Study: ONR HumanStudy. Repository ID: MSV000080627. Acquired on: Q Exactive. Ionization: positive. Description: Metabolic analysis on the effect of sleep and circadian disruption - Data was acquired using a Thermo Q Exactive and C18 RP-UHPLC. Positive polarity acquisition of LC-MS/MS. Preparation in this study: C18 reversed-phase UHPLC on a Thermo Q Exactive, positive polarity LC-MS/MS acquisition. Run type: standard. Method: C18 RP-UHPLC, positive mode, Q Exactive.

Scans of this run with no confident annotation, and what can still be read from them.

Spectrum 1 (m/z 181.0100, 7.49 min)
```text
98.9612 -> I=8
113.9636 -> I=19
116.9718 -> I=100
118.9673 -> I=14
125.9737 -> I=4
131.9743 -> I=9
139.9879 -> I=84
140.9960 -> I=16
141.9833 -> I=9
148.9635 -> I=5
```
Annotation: Reads as inorganic or metal-containing ion. This scan alone may not settle the call. Estimated probability 0.78.

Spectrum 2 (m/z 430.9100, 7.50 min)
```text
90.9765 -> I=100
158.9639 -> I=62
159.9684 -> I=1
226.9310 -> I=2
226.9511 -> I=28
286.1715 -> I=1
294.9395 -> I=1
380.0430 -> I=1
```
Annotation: Reads as inorganic or metal-containing ion. Estimated probability 0.80.

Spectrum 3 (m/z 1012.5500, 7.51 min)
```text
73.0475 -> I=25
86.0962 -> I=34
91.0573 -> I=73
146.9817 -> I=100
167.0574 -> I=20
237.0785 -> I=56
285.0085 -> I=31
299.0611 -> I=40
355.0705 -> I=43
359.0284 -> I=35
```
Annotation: Reads as siloxane background ion. Estimated probability 0.95.

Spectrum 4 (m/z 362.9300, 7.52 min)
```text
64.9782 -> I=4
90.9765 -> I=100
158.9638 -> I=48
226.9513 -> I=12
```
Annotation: Likely salt cluster ion: C2H9O10SNa6+. Estimated probability 0.97.

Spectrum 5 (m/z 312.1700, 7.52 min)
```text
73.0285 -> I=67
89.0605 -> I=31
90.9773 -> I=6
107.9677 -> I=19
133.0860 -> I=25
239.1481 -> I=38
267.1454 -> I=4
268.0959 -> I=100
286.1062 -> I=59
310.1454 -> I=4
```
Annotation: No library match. No confident formula.

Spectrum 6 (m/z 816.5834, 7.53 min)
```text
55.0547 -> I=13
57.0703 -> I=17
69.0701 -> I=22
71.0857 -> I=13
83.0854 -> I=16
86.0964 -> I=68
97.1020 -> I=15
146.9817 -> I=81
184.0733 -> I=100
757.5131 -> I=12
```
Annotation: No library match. No confident formula. Neutral losses: C3H9N to 757.5131.

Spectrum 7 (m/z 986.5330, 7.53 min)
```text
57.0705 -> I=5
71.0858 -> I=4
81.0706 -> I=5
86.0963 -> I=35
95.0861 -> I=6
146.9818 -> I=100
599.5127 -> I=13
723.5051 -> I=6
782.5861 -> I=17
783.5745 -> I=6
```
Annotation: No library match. No confident formula.

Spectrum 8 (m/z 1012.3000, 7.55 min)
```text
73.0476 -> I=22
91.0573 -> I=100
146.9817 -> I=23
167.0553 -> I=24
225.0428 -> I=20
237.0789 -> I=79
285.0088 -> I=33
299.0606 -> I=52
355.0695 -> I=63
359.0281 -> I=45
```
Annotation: Reads as siloxane background ion. Estimated probability 0.95.
